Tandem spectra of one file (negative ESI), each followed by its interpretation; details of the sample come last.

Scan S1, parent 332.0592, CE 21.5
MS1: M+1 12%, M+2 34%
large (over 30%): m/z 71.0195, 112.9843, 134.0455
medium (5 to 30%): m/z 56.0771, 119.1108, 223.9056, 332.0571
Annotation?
Best ion formula, uncertain: C11H15ClN5O3S-. This scan alone may not settle the call. Retention 52 s.

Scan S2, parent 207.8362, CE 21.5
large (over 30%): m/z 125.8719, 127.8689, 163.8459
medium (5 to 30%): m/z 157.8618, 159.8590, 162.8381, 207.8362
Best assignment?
Reads as inorganic or metal-containing ion. Retention 50 s.

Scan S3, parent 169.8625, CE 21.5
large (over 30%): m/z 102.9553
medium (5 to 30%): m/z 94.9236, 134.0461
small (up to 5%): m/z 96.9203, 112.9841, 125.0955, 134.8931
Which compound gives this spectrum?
Reads as inorganic or metal-containing ion. Retention 51 s.

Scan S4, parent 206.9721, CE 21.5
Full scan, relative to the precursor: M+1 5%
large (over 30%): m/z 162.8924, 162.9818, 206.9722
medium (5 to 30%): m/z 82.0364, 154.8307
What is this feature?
Reads as inorganic or metal-containing ion. Retention 49 s.

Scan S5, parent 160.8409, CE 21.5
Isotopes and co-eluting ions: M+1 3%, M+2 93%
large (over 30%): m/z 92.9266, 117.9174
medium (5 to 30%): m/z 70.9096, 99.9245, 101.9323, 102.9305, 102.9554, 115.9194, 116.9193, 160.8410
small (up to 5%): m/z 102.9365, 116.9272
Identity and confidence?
Reads as inorganic or metal-containing ion. Retention 51 s.

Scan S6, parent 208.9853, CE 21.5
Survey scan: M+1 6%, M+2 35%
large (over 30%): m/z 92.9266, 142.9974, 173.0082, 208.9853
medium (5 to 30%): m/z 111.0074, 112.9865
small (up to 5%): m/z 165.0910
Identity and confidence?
Precursor loses HCl to 173.0082, H3PO4 to 111.0074. Retention 52 s.

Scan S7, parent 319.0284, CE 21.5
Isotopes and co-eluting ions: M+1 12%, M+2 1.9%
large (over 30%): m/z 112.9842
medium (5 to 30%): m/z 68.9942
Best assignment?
Best ion formula, uncertain: C9H12NaO11-. This ion alone may not settle the call. Retention 51 s.

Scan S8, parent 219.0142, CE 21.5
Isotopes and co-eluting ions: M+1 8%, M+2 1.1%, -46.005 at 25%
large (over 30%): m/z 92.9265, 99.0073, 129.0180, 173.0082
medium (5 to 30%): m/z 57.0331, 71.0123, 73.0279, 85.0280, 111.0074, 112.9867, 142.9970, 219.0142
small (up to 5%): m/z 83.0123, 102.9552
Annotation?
Best ion formula, uncertain: C7H7O8-. This ion alone may not settle the call. Retention 52 s.

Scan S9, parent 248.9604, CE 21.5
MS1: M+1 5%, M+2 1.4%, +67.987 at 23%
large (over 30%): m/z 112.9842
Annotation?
Reads as inorganic or metal-containing ion. Retention 52 s.

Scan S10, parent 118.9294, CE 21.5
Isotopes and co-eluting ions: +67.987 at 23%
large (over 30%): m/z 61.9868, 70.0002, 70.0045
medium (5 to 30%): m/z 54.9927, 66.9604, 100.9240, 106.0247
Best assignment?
Reads as inorganic or metal-containing ion. This scan alone may not settle the call. Retention 52 s.

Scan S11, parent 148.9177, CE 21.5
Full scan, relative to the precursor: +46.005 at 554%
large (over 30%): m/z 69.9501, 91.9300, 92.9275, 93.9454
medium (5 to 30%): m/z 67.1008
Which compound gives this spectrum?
Reads as inorganic or metal-containing ion. Retention 48 s.

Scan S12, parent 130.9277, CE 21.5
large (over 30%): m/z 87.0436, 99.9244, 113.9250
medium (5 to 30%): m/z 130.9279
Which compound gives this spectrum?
Reads as inorganic or metal-containing ion. Retention 48 s.

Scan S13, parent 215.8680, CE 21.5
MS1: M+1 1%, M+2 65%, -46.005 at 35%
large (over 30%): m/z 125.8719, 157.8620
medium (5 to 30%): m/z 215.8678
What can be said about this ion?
Reads as inorganic or metal-containing ion. Retention 50 s.

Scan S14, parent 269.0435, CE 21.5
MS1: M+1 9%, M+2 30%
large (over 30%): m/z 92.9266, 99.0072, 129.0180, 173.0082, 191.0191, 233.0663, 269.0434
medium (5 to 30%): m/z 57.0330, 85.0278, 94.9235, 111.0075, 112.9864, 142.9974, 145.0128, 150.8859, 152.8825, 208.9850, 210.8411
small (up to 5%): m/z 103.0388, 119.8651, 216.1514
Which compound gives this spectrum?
Best ion formula, uncertain: C9H14ClO7-. Retention 52 s.

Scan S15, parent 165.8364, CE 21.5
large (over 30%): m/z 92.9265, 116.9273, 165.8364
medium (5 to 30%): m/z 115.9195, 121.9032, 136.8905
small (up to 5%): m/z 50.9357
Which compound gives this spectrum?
Reads as inorganic or metal-containing ion. The spectrum may be mixed. Retention 51 s.

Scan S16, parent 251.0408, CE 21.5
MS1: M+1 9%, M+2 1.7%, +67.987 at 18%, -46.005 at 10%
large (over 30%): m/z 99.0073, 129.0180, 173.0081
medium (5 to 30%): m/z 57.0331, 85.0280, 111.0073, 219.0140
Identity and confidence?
Composition C8H11O9-; not identified further. Retention 52 s.

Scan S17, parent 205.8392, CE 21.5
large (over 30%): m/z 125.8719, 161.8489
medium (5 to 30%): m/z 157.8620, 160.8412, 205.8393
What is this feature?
Reads as inorganic or metal-containing ion. Retention 50 s.

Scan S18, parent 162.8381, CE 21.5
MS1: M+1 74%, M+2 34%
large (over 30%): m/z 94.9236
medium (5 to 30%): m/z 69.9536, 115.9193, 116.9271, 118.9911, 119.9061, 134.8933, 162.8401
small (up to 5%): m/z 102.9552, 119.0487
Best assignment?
Reads as inorganic or metal-containing ion. Retention 51 s.

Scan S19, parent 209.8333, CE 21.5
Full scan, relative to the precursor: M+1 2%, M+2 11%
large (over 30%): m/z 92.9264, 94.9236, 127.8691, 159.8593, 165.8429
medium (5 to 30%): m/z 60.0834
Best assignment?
Reads as inorganic or metal-containing ion. Retention 50 s.

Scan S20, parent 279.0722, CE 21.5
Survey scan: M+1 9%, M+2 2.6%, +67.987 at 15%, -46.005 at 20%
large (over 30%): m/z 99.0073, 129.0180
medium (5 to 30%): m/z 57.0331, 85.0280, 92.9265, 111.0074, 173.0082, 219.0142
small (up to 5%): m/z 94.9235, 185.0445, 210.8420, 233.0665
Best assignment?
Composition C10H15O9-; not identified further. Retention 52 s.

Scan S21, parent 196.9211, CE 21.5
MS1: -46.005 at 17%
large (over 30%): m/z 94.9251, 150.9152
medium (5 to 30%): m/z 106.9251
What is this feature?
Reads as inorganic or metal-containing ion. This scan alone may not settle the call. Retention 49 s.

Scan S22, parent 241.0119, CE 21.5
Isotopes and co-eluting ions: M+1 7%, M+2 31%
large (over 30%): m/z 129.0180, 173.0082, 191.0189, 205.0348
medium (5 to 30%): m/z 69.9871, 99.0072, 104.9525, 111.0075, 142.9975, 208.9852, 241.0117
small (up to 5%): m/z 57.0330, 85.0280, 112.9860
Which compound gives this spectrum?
Best ion formula, uncertain: C7H10ClO7-. This ion alone may not settle the call. Retention 52 s.
Peak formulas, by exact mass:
173.0082 = C6H5O6- (loss of CH5ClO)
191.0189 = C6H7O7- (loss of CH3Cl)
205.0348 = C7H9O7- (loss of HCl)
208.9852 = C6H6ClO6- (loss of CH4O)
241.0117 = C7H10ClO7- (precursor)

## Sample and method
Sample origin: Solanum lycopersicum
Instrument: Thermo Q Exactive Plus Orbitrap
Preparation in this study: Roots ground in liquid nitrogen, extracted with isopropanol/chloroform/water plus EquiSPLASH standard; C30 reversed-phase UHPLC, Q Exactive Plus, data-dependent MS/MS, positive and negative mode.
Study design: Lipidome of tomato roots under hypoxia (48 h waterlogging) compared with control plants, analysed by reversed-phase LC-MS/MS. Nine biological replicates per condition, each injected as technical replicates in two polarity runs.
Method: C30 reversed phase, negative mode
Strain: Moneymaker
Material: roots
Treatment: control (no waterlogging)
Extract: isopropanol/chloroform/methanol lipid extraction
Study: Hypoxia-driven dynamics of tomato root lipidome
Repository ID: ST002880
